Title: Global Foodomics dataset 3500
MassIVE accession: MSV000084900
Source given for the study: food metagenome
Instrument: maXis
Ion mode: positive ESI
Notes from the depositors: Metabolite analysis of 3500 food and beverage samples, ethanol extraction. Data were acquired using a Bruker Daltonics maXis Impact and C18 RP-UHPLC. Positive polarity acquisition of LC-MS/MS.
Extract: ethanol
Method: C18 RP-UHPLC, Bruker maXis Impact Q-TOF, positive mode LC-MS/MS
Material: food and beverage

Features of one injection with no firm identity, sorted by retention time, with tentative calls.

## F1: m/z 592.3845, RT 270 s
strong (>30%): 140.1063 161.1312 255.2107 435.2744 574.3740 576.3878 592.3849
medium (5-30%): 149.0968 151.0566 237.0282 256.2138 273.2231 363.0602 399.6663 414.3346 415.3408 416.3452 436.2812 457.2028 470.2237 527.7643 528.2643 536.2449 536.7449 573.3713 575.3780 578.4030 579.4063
Tentative composition C33H54NO8+.

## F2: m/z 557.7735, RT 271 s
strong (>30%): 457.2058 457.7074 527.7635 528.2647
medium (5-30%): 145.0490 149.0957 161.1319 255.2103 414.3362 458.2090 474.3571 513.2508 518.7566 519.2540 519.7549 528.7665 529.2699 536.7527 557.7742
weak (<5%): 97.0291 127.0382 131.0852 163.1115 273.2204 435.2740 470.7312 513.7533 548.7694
Mass differences fit CH2O to 527.7635. By mass alone: 161.1319 C12H17+. Formula: undetermined. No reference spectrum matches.

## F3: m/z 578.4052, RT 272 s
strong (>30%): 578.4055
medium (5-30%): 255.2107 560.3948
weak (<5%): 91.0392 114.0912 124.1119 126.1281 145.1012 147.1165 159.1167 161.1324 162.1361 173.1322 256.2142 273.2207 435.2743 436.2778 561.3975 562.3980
[M+H]+ of C33H55NO7; probably CC1CCC2(NC1)OC1CC3C4CCC5CC(OC6OC(CO)C(O)C(O)C6O)CCC5(C)C4CCC3(C)C1C2C or a near isomer. Likely class: Steroids and steroid derivatives.
Structure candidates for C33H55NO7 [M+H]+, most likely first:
CC1CCC2(NC1)OC1CC3C4CCC5CC(OC6OC(CO)C(O)C(O)C6O)CCC5(C)C4CCC3(C)C1C2C (71%)
something else (29%)
Peak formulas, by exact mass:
114.0912 C6H12NO+
124.1119 C8H14N+
126.1281 C8H16N+
145.1012 C11H13+
147.1165 C11H15+
159.1167 C12H15+
161.1324 C12H17+
173.1322 C13H17+
255.2107 C19H27+
273.2207 C19H29O+
435.2743 C25H39O6+
560.3948 C33H54NO6+ loss of H2O
578.4055 precursor

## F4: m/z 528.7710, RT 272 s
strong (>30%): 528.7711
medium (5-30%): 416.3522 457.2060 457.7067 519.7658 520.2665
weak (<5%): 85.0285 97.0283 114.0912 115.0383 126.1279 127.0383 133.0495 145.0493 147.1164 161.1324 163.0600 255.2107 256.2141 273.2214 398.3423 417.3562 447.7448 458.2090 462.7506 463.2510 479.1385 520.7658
By mass alone: 161.1324 C12H17+, 147.1164 C11H15+, 126.1279 C8H16N+, 115.0383 C5H7O3+, 114.0912 C6H12NO+, 85.0285 C4H5O2+. Formula: undetermined. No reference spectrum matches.

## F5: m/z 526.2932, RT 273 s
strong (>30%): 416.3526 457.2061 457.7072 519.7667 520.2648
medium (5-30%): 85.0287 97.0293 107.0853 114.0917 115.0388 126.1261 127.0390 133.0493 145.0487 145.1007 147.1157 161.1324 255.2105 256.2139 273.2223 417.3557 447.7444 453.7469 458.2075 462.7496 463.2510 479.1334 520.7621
By mass alone: 161.1324 C12H17+, 145.1007 C11H13+, 127.0390 C6H7O3+, 115.0388 C5H7O3+, 114.0917 C6H12NO+, 107.0853 C8H11+, 85.0287 C4H5O2+. Formula: undetermined. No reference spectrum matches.

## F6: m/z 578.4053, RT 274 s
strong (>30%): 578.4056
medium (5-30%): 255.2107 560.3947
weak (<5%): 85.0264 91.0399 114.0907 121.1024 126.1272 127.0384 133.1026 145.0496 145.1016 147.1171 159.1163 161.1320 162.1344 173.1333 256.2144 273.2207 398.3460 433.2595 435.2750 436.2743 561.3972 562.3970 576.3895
[M+H]+ of C33H55NO7; probably CC1CCC2(NC1)OC1CC3C4CCC5CC(OC6OC(CO)C(O)C(O)C6O)CCC5(C)C4CCC3(C)C1C2C or a near isomer.
Structure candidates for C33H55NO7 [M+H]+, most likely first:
CC1CCC2(NC1)OC1CC3C4CCC5CC(OC6OC(CO)C(O)C(O)C6O)CCC5(C)C4CCC3(C)C1C2C (71%)
something else (29%)
Peak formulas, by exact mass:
114.0907 C6H12NO+
126.1272 C8H16N+
127.0384 C6H7O3+
145.0496 C6H9O4+
145.1016 C11H13+
147.1171 C11H15+
159.1163 C12H15+
161.1320 C12H17+
255.2107 C19H27+
273.2207 C19H29O+
433.2595 C25H37O6+
435.2750 C25H39O6+
560.3947 C33H54NO6+ loss of H2O
578.4056 precursor

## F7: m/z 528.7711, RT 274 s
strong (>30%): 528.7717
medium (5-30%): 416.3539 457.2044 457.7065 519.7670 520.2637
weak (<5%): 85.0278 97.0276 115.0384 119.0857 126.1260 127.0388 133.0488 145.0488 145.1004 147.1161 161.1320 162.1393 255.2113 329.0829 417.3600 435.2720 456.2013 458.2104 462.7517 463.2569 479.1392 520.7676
By mass alone: 161.1320 C12H17+, 147.1161 C11H15+, 145.1004 C11H13+, 127.0388 C6H7O3+, 119.0857 C9H11+, 115.0384 C5H7O3+, 85.0278 C4H5O2+. Formula: undetermined. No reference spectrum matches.

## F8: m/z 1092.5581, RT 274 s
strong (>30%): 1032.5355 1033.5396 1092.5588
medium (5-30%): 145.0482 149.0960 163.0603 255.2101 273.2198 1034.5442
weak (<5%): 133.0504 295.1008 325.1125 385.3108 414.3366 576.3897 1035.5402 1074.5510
Tentative composition C52H86NO23+.
Structure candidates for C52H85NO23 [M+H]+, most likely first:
CC(=O)OC1CC(C)CNC12OC1CC3C4CCC5CC(OC6OC(CO)C(OC7OC(CO)C(O)C(OC8OCC(O)C(O)C8O)C7OC7OC(CO)C(O)C(O)C7O)C(O)C6O)CCC5(C)C4CCC3(C)C1C2C (40%)
something else (60%)
Peak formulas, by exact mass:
149.0960 C10H13O+
163.0603 C6H11O5+
255.2101 C19H27+
273.2198 C19H29O+
295.1008 C11H19O9+
1032.5355 C50H82NO21+ loss of C2H4O2
1033.5396 C50H83NO21+•
1035.5402 C50H83O22+ loss of C2H3NO
1092.5588 precursor

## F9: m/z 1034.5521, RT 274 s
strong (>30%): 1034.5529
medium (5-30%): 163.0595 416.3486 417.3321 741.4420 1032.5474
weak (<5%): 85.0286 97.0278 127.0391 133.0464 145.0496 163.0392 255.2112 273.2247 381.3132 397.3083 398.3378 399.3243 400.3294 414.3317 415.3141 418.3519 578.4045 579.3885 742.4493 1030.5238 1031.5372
Tentatively Tomatine, CC1CCC2(NC1)OC1CC3C4CCC5CC(OC6OC(CO)C(OC7OC(CO)C(O)C(OC8OCC(O)C(O)C8O)C7OC7OC(CO)C(O)C(O)C7O)C(O)C6O)CCC5(C)C4CCC3(C)C1C2C or a related isomer (C50H83NO21, [M+H]+). This scan alone may not settle the call.
Structure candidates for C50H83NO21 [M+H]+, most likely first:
Tomatine, CC1CCC2(NC1)OC1CC3C4CCC5CC(OC6OC(CO)C(OC7OC(CO)C(O)C(OC8OCC(O)C(O)C8O)C7OC7OC(CO)C(O)C(O)C7O)C(O)C6O)CCC5(C)C4CCC3(C)C1C2C (53%)
CC1CCC2(NC1)OC1CC3C4CCC5CC(OC6OC(CO)C(OC7OC(CO)C(OC8OCC(O)C(O)C8O)C(O)C7OC7OC(CO)C(O)C(O)C7O)C(O)C6O)CCC5(C)C4CCC3(C)C1C2C (5%)
CC1CCC2(NC1)OC1CC3C4CCC5CC(OC6OC(CO)C(OC7OC(CO)C(O)C(OC8OCC(O)C(O)C8O)C7O)C(O)C6OC6OC(CO)C(O)C(O)C6O)CCC5(C)C4CCC3(C)C1C2C (4%)
something else (38%)
Peak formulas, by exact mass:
85.0286 C4H5O2+
97.0278 C5H5O2+
127.0391 C6H7O3+
145.0496 C6H9O4+
163.0392 C9H7O3+
163.0595 C6H11O5+
255.2112 C19H27+
381.3132 C27H41O+
397.3083 C27H41O2+
399.3243 C27H43O2+
578.4045 C33H56NO7+
579.3885 C33H55O8+
741.4420 C39H65O13+
742.4493 C39H66O13+•

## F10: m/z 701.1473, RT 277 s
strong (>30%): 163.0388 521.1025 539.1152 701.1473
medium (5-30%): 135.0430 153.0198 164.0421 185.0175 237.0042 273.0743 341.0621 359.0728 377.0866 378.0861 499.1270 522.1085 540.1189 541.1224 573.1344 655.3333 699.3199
[M+Na]+ of C34H30O15; best candidate, uncertain: 3,4,5-tricaffeoylquinic acid, O=C(C=Cc1ccc(O)c(O)c1)OC1CC(O)(C(=O)O)CC(OC(=O)C=Cc2ccc(O)c(O)c2)C1OC(=O)C=Cc1ccc(O)c(O)c1. Likely class: Organooxygen compounds.
Structure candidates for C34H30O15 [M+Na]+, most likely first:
3,4,5-tricaffeoylquinic acid, O=C(C=Cc1ccc(O)c(O)c1)OC1CC(O)(C(=O)O)CC(OC(=O)C=Cc2ccc(O)c(O)c2)C1OC(=O)C=Cc1ccc(O)c(O)c1 (52%)
1,3,5-Tricaffeoylquinic acid, O=C(C=Cc1ccc(O)c(O)c1)OC1CC(OC(=O)C=Cc2ccc(O)c(O)c2)(C(=O)O)CC(OC(=O)C=Cc2ccc(O)c(O)c2)C1O (11%)
O=C(C=Cc1ccc(O)c(O)c1)OC1CC(OC(=O)C=Cc2ccc(O)c(O)c2)(C(=O)O)CC(O)C1OC(=O)C=Cc1ccc(O)c(O)c1 (5%)
O=C(C=Cc1ccc(O)c(O)c1)OC1CCC(O)(C(=O)O)C(OC(=O)C=Cc2ccc(O)c(O)c2)C1OC(=O)C=Cc1ccc(O)c(O)c1 (5%)
something else (27%)
Peak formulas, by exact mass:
135.0430 C8H7O2+
163.0388 C9H7O3+
341.0621 C16H14NaO7+
359.0728 C16H16NaO8+
377.0866 C18H17O9+
378.0861 C23H15NaO4+•
521.1025 C25H22NaO11+
573.1344 C29H26NaO11+
701.1473 precursor

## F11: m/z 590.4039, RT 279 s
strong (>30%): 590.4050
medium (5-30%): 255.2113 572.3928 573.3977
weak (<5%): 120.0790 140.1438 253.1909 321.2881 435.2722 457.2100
Tentative composition C34H56NO7+. This scan alone may not settle the call.
Structure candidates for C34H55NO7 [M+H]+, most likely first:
CCC=C(C)C(O)CCC(C)C=CC1CCC(C)C(=O)CC(=O)NC(C)CCC(=O)C(C)C(O)C(C)C=C(C)C(=O)O1 (14%)
something else (86%)
Peak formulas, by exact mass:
140.1438 C9H18N+
255.2113 C19H27+
435.2722 C25H39O6+
572.3928 C34H54NO6+ loss of H2O
590.4050 precursor

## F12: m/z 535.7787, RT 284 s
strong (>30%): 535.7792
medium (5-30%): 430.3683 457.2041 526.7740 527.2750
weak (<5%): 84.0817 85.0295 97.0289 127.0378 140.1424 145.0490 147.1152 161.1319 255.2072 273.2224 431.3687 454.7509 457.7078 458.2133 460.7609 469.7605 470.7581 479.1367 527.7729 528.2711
By mass alone: 161.1319 C12H17+, 97.0289 C5H5O2+. Formula: undetermined. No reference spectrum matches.

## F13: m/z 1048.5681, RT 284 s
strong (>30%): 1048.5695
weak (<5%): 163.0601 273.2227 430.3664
Tentative composition C51H86NO21+. Likely class: Steroids and steroid derivatives.
Peak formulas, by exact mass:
163.0601 C6H11O5+
430.3664 C28H48NO2+
1048.5695 precursor

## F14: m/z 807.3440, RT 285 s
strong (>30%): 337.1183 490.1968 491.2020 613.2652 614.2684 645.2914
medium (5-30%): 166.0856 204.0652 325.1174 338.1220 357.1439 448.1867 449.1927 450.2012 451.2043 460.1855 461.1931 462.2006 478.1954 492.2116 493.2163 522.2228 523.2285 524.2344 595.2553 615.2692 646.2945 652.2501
Tentatively C=CC1=C(C)C(Cc2[nH]c(C3c4[nH]c(Cc5[nH]c(C=O)c(C)c5CCOC5OC(CO)C(O)C(O)C5O)c(C)c4C(=O)C3C(=O)OC)c(CCC(=O)O)c2C)NC1=O or a related isomer (C41H50N4O13, [M+H]+).
Structure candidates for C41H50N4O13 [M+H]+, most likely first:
C=CC1=C(C)C(Cc2[nH]c(C3c4[nH]c(Cc5[nH]c(C=O)c(C)c5CCOC5OC(CO)C(O)C(O)C5O)c(C)c4C(=O)C3C(=O)OC)c(CCC(=O)O)c2C)NC1=O (50%)
something else (50%)
Peak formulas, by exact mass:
166.0856 C9H12NO2+
204.0652 C11H10NO3+
325.1174 C18H17N2O4+
357.1439 C19H21N2O5+
448.1867 C25H26N3O5+
449.1927 C22H29N2O8+
450.2012 C25H28N3O5+
460.1855 C26H26N3O5+
462.2006 C26H28N3O5+
478.1954 C26H28N3O6+
490.1968 C27H28N3O6+
491.2020 C24H31N2O9+
492.2116 C27H30N3O6+
522.2228 C28H32N3O7+
523.2285 C25H35N2O10+
645.2914 C35H41N4O8+

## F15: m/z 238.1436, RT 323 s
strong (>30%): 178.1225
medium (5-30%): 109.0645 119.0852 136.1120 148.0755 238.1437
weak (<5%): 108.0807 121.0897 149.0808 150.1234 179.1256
Likely formula C13H19NO3 ([M+H]+, ion C13H20NO3+).
Peak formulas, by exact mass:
109.0645 C7H9O+
119.0852 C9H11+
136.1120 C9H14N+
148.0755 C9H10NO+ loss of C4H10O2
178.1225 C11H16NO+ loss of C2H4O2
238.1437 precursor

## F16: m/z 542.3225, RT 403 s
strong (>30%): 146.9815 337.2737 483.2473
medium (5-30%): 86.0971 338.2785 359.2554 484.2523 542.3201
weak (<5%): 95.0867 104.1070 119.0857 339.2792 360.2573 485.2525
Likely formula C26H50NO7P ([M+Na]+, ion C26H50NNaO7P+). Likely class: Glycerophospholipids.
Peak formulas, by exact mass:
86.0971 C5H12N+
146.9815 C2H5NaO4P+
337.2737 C21H37O3+
359.2554 C21H36NaO3+
483.2473 C23H41NaO7P+ loss of C3H9N
542.3201 precursor

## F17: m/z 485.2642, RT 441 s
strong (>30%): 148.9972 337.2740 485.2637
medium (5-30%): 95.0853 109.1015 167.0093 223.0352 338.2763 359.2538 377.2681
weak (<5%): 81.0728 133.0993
Tentatively CCCCCC=CCC=CCCCCCCCC(=O)OCC(O)COP(=O)(O)OCC or a related isomer (C23H43O7P, [M+Na]+).
Structure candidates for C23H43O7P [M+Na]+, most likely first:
CCCCCC=CCC=CCCCCCCCC(=O)OCC(O)COP(=O)(O)OCC (35%)
CCCCCC=CCC=CCCCCCCCC(=O)OCC(O)COP(=O)(OC)OC (in silico) (7%)
something else (58%)
Peak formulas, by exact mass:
95.0853 C7H11+
109.1015 C8H13+
148.9972 C2H7NaO4P+
337.2740 C21H37O3+
359.2538 C21H36NaO3+
377.2681 C23H37O4+
485.2637 precursor

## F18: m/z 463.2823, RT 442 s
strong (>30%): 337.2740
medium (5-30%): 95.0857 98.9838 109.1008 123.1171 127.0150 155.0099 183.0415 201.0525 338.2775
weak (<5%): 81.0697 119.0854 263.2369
Tentatively CCCCCC=CCC=CCCCCCCCC(=O)OCC(O)COP(=O)(O)OCC or a related isomer (C23H43O7P, [M+H]+). Likely class: Glycerophospholipids.
Structure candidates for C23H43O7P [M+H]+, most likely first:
CCCCCC=CCC=CCCCCCCCC(=O)OCC(O)COP(=O)(O)OCC (41%)
CCCCCC=CCC=CCCCCCCCC(=O)OC(CO)COP(=O)(O)OCC (in silico) (5%)
something else (54%)
Peak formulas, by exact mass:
81.0697 C6H9+
95.0857 C7H11+
98.9838 H4O4P+
109.1008 C8H13+
123.1171 C9H15+
127.0150 C2H8O4P+
155.0099 C3H8O5P+
183.0415 C5H12O5P+
201.0525 C5H14O6P+
263.2369 C18H31O+
337.2740 C21H37O3+

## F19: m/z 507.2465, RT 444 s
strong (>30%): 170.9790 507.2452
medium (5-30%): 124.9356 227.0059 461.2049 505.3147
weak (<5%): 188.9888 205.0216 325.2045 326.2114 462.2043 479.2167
Mass differences fit C2H4 to 479.2167, C2H6O to 461.2049. Formula: undetermined. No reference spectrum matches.
